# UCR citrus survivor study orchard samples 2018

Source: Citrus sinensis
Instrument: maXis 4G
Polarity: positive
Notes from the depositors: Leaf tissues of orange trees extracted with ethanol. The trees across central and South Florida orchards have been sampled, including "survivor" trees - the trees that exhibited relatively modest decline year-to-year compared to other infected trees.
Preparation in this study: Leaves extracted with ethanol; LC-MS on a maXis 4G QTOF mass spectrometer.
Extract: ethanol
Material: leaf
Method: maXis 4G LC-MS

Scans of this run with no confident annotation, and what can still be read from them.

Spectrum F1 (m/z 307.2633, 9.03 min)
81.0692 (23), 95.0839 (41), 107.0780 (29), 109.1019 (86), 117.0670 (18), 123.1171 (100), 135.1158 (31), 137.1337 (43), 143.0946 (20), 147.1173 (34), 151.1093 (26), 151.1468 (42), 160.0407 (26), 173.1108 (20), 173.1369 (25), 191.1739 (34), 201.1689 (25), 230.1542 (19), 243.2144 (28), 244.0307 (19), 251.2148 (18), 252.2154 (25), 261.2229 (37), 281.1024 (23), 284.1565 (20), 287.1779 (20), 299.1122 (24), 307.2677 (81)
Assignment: Small ions: 147.1173 C11H15+, 123.1171 C9H15+, 109.1019 C8H13+.

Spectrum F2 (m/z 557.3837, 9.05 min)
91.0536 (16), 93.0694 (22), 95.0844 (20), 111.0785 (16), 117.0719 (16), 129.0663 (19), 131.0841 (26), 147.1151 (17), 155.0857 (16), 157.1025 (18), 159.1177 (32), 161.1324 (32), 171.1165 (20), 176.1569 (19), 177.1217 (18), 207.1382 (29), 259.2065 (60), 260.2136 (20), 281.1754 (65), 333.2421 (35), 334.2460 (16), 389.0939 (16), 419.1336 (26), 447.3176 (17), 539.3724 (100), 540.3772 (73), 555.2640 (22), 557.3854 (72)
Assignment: Best ion formula, uncertain: C34H53O6+. (p = 0.73).
Assigned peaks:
557.3854 = C34H53O6+ (precursor)
539.3724 = C34H51O5+ (loss of H2O)
333.2421 = C21H33O3+
281.1754 = C16H25O4+
260.2136 = C18H28O+•
259.2065 = C18H27O+
207.1382 = C13H19O2+
176.1569 = C13H20+•
171.1165 = C13H15+
161.1324 = C12H17+
159.1177 = C12H15+
155.0857 = C12H11+
93.0694 = C7H9+
91.0536 = C7H7+

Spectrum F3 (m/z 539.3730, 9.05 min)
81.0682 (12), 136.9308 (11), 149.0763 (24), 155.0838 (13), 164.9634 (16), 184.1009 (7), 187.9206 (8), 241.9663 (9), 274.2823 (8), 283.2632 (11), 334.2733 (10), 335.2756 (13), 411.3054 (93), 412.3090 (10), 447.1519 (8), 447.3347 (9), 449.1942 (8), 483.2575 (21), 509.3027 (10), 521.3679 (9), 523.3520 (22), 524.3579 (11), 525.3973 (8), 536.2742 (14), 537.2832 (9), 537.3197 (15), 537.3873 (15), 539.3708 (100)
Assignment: Best ion formula, uncertain: C34H51O5+. A better scan would help confirm this.

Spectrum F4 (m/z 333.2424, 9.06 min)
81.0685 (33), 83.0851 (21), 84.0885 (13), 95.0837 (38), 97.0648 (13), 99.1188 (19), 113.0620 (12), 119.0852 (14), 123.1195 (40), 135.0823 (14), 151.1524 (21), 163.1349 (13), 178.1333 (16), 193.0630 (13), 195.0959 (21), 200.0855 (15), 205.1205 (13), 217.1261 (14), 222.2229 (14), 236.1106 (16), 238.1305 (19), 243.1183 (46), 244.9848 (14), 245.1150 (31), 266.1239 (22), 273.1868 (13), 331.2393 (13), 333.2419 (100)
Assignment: Composition C21H33O3+; not identified further. A better scan would help confirm this. Much of the strong signal is not assigned to this ion.

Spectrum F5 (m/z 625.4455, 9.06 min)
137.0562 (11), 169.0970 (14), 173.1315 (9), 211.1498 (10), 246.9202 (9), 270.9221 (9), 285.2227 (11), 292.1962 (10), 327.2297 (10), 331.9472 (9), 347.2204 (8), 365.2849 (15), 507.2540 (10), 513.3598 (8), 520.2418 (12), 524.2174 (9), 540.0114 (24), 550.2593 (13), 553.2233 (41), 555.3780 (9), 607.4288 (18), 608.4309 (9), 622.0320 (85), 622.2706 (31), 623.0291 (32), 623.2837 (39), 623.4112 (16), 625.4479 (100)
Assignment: Best ion formula, uncertain: C39H61O6+. A better scan would help confirm this. Much of the strong signal is not assigned to this ion.

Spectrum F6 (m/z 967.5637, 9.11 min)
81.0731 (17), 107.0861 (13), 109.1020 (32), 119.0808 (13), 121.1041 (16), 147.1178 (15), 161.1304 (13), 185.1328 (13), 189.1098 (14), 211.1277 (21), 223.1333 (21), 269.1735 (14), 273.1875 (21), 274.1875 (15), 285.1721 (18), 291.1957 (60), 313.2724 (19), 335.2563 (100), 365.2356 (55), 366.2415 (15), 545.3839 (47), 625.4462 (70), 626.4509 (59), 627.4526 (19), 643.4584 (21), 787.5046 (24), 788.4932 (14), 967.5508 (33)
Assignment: Precursor loses C12H20O10 to 643.4584. Small ions: 107.0861 C8H11+.

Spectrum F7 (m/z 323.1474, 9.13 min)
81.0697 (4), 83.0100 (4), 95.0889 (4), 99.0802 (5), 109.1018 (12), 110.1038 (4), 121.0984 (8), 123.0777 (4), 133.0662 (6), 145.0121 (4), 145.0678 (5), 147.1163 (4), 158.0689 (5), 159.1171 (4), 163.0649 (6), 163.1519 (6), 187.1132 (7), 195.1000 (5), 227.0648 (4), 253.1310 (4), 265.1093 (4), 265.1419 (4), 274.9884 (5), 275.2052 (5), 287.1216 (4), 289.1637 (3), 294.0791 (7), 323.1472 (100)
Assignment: Best ion formula, uncertain: C15H24NaO6+. This spectrum alone may not be enough to confirm it.

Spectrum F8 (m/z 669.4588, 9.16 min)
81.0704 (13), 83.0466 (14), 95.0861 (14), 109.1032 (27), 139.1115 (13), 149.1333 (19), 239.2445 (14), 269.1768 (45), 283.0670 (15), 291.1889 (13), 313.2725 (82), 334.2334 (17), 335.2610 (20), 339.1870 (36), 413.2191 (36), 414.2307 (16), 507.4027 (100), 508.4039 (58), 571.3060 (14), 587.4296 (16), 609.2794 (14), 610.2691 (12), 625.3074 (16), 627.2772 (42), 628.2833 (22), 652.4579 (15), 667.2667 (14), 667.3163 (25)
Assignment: Small ions: 95.0861 C7H11+, 81.0704 C6H9+.
